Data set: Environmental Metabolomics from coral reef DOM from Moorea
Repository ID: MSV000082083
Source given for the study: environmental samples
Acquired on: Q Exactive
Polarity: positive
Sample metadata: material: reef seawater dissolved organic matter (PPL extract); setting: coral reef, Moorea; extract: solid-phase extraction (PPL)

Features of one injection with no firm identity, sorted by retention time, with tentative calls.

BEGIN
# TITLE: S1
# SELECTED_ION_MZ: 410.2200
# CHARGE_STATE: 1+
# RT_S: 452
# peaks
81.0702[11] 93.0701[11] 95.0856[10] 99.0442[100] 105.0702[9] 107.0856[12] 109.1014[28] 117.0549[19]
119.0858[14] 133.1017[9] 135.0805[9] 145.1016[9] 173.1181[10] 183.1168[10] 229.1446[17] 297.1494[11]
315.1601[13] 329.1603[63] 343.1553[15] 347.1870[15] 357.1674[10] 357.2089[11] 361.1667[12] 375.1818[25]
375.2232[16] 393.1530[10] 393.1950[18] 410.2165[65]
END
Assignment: Mass differences fit H2O + NH3 to 375.1818. Small ions: 145.1016 C11H13+, 135.0805 C9H11O+, 133.1017 C10H13+, 119.0858 C9H11+, 117.0549 C5H9O3+, 109.1014 C8H13+, 107.0856 C8H11+, 105.0702 C8H9+, 99.0442 C5H7O2+, 95.0856 C7H11+, 93.0701 C7H9+, 81.0702 C6H9+.

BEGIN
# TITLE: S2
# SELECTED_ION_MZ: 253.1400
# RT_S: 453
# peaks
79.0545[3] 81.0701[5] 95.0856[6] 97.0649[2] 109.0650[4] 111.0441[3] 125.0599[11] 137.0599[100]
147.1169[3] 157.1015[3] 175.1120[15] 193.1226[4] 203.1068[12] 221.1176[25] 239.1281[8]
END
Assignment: Small ions: 95.0856 C7H11+.

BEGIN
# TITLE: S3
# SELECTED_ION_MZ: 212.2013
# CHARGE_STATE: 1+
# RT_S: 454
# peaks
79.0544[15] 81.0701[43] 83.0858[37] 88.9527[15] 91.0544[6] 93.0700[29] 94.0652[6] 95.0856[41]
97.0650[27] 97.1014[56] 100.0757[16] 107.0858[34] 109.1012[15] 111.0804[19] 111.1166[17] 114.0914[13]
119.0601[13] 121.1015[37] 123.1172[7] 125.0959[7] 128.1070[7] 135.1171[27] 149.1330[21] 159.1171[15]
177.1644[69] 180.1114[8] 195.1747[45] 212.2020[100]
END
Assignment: A weak lead: FA 13:1 amide, C13H25NO, [M+H]+. (p = 0.59).
Annotated peaks: 212.2020: C13H26NO+ precursor; 195.1747: C13H23O+ (loss of NH3); 177.1644: C13H21+ (loss of H2O + NH3); 149.1330: C11H17+ (loss of C2H9NO); 135.1171: C10H15+ (loss of C3H11NO); 128.1070: C7H14NO+ (loss of C6H12); 125.0959: C8H13O+ (loss of C5H13N); 123.1172: C9H15+ (loss of C4H11NO); 114.0914: C6H12NO+ (loss of C7H14); 111.1166: C8H15+; 111.0804: C7H11O+; 109.1012: C8H13+; 107.0858: C8H11+; 100.0757: C5H10NO+; 97.1014: C7H13+; 97.0650: C6H9O+; 95.0856: C7H11+; 94.0652: C6H8N+; 93.0700: C7H9+; 91.0544: C7H7+; 83.0858: C6H11+; 81.0701: C6H9+; 79.0544: C6H7+

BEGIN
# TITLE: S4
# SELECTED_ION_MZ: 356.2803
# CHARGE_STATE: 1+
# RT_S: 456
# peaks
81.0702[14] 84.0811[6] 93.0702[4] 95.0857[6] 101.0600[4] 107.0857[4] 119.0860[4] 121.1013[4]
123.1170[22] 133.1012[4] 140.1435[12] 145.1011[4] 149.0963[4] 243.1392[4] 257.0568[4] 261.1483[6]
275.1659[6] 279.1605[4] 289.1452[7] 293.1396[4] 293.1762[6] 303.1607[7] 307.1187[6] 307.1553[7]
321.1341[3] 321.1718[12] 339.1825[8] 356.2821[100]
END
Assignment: Small ions: 149.0963 C10H13O+, 145.1011 C11H13+, 140.1435 C9H18N+, 133.1012 C10H13+, 123.1170 C9H15+, 121.1013 C9H13+, 119.0860 C9H11+, 107.0857 C8H11+, 101.0600 C5H9O2+, 95.0857 C7H11+, 93.0702 C7H9+, 84.0811 C5H10N+, 81.0702 C6H9+. Commonly read as 84.0811 (lysine or pipecolate immonium), though other structures fit.

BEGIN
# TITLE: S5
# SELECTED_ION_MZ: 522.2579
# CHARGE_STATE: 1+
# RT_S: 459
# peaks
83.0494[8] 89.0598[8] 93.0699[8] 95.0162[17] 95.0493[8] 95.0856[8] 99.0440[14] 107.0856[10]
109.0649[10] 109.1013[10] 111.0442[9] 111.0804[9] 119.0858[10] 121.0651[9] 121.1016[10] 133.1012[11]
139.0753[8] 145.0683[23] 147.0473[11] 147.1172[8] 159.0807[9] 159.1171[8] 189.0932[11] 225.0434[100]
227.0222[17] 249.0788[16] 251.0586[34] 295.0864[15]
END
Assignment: Small ions: 159.1171 C12H15+, 147.1172 C11H15+, 133.1012 C10H13+, 121.1016 C9H13+, 121.0651 C8H9O+, 119.0858 C9H11+, 111.0804 C7H11O+, 111.0442 C6H7O2+, 109.1013 C8H13+, 109.0649 C7H9O+, 107.0856 C8H11+, 99.0440 C5H7O2+, 95.0856 C7H11+, 95.0493 C6H7O+, 93.0699 C7H9+, 89.0598 C4H9O2+, 83.0494 C5H7O+.

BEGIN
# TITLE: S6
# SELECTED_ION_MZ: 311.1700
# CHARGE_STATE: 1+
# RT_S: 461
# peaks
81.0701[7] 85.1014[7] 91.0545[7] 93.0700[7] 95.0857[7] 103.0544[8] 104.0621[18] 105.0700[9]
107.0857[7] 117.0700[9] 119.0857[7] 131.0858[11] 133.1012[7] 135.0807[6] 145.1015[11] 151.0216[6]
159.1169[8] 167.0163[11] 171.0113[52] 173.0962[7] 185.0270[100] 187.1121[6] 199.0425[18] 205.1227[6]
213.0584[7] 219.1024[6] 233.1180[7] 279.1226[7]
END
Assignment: Tentative composition C13H27O8+. The call may need more than this one scan. Some main peaks are unassigned, so the spectrum may be mixed.

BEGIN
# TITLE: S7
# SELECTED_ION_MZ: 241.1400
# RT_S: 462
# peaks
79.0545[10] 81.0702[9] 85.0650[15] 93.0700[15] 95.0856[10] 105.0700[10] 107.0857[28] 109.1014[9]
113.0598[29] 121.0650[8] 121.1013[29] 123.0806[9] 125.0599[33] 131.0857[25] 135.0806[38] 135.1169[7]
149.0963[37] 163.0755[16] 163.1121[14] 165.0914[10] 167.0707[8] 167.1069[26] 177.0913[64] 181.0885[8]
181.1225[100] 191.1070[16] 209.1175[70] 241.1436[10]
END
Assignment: Small ions: 85.0650 C5H9O+.

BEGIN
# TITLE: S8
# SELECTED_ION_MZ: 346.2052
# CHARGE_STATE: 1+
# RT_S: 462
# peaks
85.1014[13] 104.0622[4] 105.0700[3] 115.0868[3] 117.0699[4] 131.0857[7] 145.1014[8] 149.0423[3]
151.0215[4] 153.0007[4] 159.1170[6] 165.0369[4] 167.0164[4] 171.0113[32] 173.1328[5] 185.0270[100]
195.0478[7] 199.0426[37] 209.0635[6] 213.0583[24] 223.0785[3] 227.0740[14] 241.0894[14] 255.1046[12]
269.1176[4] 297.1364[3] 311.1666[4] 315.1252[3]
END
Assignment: Tentative composition C17H32NO4S+. (p = 0.75).
Annotated peaks: 185.0270: C8H9O3S+; 173.1328: C13H17+; 171.0113: C7H7O3S+; 159.1170: C12H15+; 151.0215: C8H7OS+; 145.1014: C11H13+; 131.0857: C10H11+; 117.0699: C9H9+; 85.1014: C6H13+

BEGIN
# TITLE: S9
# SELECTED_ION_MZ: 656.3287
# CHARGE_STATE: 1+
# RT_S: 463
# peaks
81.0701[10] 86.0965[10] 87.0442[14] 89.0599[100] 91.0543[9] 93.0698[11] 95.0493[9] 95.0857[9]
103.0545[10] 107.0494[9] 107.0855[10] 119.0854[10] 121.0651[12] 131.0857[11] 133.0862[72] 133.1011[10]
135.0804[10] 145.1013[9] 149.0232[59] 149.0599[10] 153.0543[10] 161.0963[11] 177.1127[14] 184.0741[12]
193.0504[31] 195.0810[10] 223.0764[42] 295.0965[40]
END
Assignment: Small ions: 153.0543 C8H9O3+, 145.1013 C11H13+, 135.0804 C9H11O+, 133.1011 C10H13+, 133.0862 C6H13O3+, 131.0857 C10H11+, 121.0651 C8H9O+, 119.0854 C9H11+, 107.0855 C8H11+, 107.0494 C7H7O+, 103.0545 C8H7+, 95.0857 C7H11+, 95.0493 C6H7O+, 93.0698 C7H9+, 91.0543 C7H7+, 89.0599 C4H9O2+, 87.0442 C4H7O2+, 86.0965 C5H12N+, 81.0701 C6H9+. Commonly read as 133.0862 (polyethylene glycol unit), 89.0599 (polyethylene glycol unit), though other structures fit.

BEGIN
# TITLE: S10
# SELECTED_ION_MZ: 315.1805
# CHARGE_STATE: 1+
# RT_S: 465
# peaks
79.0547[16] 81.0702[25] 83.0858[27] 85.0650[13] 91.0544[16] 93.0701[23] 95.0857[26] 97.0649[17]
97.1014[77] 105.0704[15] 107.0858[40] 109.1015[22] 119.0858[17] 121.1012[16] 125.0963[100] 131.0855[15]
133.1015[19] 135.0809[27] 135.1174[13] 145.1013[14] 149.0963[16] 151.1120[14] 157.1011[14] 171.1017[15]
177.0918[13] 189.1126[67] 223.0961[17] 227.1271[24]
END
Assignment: C16H27O6+; most likely C16H26O6 as [M+H]+. No structure assigned. (p = 0.70).
Annotated peaks: 227.1271: C12H19O4+ (loss of C4H8O2); 189.1126: C9H17O4+; 171.1017: C9H15O3+; 157.1011: C12H13+; 151.1120: C10H15O+; 149.0963: C10H13O+; 145.1013: C11H13+; 135.1174: C10H15+; 135.0809: C9H11O+; 133.1015: C10H13+; 131.0855: C10H11+; 125.0963: C8H13O+; 121.1012: C9H13+; 119.0858: C9H11+; 109.1015: C8H13+; 107.0858: C8H11+; 105.0704: C8H9+; 97.1014: C7H13+; 97.0649: C6H9O+; 95.0857: C7H11+; 93.0701: C7H9+; 91.0544: C7H7+; 85.0650: C5H9O+; 83.0858: C6H11+; 81.0702: C6H9+; 79.0547: C6H7+

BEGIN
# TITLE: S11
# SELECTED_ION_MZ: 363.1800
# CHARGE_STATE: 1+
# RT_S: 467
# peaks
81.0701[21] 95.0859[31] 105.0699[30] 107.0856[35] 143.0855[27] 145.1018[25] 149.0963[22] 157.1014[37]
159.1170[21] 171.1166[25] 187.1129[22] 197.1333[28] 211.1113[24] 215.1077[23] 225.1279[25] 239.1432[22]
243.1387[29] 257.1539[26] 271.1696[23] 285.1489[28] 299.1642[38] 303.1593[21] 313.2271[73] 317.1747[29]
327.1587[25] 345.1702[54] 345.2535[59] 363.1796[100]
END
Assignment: Tentative composition C20H27O6+. (p = 0.86).
Annotated peaks: 363.1796: C20H27O6+ precursor; 345.1702: C20H25O5+ (loss of H2O); 327.1587: C20H23O4+ (loss of 2 H2O); 317.1747: C19H25O4+ (loss of CH2O2); 303.1593: C18H23O4+ (loss of C2H4O2); 299.1642: C19H23O3+ (loss of CH2O2 + H2O); 285.1489: C18H21O3+ (loss of C2H6O3); 271.1696: C18H23O2+ (loss of C2H4O4); 257.1539: C17H21O2+; 243.1387: C16H19O2+; 239.1432: C17H19O+; 225.1279: C16H17O+; 215.1077: C14H15O2+; 211.1113: C15H15O+; 197.1333: C15H17+; 187.1129: C13H15O+; 171.1166: C13H15+; 159.1170: C12H15+; 157.1014: C12H13+; 149.0963: C10H13O+; 145.1018: C11H13+; 143.0855: C11H11+; 107.0856: C8H11+; 105.0699: C8H9+; 95.0859: C7H11+; 81.0701: C6H9+

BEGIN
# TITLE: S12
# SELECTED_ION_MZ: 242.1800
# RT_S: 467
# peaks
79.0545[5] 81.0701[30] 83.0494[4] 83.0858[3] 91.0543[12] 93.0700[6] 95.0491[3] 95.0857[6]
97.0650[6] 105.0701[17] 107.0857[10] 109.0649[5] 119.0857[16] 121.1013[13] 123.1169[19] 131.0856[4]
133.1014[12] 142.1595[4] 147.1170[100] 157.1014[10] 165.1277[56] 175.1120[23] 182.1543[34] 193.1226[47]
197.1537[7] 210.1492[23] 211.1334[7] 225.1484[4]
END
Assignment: Unassigned.

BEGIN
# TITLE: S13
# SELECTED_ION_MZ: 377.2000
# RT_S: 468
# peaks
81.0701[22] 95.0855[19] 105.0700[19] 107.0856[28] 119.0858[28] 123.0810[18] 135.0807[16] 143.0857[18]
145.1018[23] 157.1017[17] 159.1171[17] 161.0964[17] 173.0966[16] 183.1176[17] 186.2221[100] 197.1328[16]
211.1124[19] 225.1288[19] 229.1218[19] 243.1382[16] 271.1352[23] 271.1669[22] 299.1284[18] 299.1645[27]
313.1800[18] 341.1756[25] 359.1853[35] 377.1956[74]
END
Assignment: Small ions: 159.1171 C12H15+, 157.1017 C12H13+, 143.0857 C11H11+, 135.0807 C9H11O+, 123.0810 C8H11O+, 119.0858 C9H11+, 107.0856 C8H11+, 105.0700 C8H9+, 95.0855 C7H11+, 81.0701 C6H9+.

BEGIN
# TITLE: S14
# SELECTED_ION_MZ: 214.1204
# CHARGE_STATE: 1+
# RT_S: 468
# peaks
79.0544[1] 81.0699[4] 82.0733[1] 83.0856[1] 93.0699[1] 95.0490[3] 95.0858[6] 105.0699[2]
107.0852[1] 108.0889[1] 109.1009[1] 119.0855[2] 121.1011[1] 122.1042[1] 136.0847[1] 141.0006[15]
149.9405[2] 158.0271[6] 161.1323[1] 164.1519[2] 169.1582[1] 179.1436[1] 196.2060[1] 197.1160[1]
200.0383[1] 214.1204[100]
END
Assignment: The ion is C12H17NNaO+. This ion alone may not settle the call.

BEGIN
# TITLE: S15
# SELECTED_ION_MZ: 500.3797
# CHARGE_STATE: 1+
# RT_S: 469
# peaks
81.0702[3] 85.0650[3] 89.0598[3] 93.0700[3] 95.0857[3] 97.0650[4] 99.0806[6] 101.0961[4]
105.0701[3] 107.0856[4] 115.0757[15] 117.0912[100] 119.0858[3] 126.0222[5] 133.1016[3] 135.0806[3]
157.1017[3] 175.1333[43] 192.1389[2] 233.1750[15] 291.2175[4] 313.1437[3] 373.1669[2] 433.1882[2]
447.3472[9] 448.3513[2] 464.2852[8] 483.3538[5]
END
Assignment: Likely PPG (8), CC(O)COC(C)COC(C)COC(C)COC(C)COC(C)COC(C)COC(C)CO (C24H50O9, [M+NH4]+). Likely class: Organooxygen compounds. (p = 0.74).
Structure candidates for C24H50O9 [M+NH4]+, most likely first: PPG (8), CC(O)COC(C)COC(C)COC(C)COC(C)COC(C)COC(C)COC(C)CO 0.74; OCCCOCCCOCCCOCCCOCCCOCCCOCCCOCCCO 0.05; CC(O)COC(C)COC(C)COC(C)COCC(C)OCC(C)OCC(C)OCC(C)O 0.04; none of these 0.17
Annotated peaks: 483.3538: C24H51O9+ (loss of NH3); 233.1750: C12H25O4+; 175.1333: C9H19O3+; 117.0912: C6H13O2+; 115.0757: C6H11O2+; 99.0806: C6H11O+

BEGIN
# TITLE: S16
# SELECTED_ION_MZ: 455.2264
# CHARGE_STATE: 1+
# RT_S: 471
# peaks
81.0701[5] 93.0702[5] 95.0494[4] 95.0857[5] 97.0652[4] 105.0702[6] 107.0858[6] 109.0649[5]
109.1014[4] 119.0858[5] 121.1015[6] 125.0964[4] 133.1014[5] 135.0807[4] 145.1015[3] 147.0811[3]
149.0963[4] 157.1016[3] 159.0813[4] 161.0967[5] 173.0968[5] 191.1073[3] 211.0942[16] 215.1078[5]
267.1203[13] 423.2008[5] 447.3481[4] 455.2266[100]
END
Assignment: The ion is C21H36NaO9+. This scan alone may not settle the call. (p = 0.94).
Annotated peaks: 455.2266: C21H36NaO9+ precursor; 267.1203: C12H20NaO5+; 215.1078: C14H15O2+; 211.0942: C9H16NaO4+; 191.1073: C12H15O2+; 173.0968: C12H13O+; 161.0967: C11H13O+; 159.0813: C11H11O+; 157.1016: C12H13+; 149.0963: C10H13O+; 147.0811: C10H11O+; 145.1015: C11H13+; 135.0807: C9H11O+; 133.1014: C10H13+; 125.0964: C8H13O+; 121.1015: C9H13+; 119.0858: C9H11+; 109.1014: C8H13+; 109.0649: C7H9O+; 107.0858: C8H11+; 105.0702: C8H9+; 97.0652: C6H9O+; 95.0857: C7H11+; 95.0494: C6H7O+; 93.0702: C7H9+; 81.0701: C6H9+

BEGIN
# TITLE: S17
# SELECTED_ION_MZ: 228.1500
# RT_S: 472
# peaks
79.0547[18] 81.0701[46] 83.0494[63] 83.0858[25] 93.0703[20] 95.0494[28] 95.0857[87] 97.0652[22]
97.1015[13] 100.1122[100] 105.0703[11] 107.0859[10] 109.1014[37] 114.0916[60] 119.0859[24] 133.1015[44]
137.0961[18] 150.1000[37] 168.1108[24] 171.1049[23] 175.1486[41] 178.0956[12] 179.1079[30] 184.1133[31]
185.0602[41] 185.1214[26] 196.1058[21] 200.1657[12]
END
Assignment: Tentative composition C14H18N3+. This scan alone may not settle the call.

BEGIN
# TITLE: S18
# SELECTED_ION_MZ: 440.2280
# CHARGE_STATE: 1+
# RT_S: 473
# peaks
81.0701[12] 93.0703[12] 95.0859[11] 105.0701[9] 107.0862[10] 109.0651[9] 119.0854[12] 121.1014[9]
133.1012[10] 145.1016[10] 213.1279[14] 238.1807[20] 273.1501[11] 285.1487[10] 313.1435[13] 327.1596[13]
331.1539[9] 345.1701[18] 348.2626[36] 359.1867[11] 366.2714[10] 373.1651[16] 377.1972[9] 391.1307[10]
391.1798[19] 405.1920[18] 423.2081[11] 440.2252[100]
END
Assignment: Mass differences fit H2O + NH3 to 405.1920. Small ions: 145.1016 C11H13+, 133.1012 C10H13+, 121.1014 C9H13+, 119.0854 C9H11+, 109.0651 C7H9O+, 105.0701 C8H9+, 95.0859 C7H11+, 93.0703 C7H9+, 81.0701 C6H9+.

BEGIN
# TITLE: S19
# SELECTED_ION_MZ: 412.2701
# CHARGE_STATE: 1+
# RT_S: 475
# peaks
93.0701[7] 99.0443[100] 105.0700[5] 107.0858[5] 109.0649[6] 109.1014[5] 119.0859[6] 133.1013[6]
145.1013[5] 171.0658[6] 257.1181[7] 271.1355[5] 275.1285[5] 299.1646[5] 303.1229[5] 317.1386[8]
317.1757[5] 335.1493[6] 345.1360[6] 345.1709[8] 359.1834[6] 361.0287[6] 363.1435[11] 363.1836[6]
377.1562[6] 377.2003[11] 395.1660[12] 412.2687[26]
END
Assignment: Tentative composition C22H38NO6+. (p = 0.79).
Annotated peaks: 412.2687: C22H38NO6+ precursor; 317.1757: C19H25O4+ (loss of C3H13NO2); 299.1646: C19H23O3+; 171.0658: C8H11O4+; 145.1013: C11H13+; 133.1013: C10H13+; 119.0859: C9H11+; 109.1014: C8H13+; 109.0649: C7H9O+; 107.0858: C8H11+; 105.0700: C8H9+; 99.0443: C5H7O2+; 93.0701: C7H9+
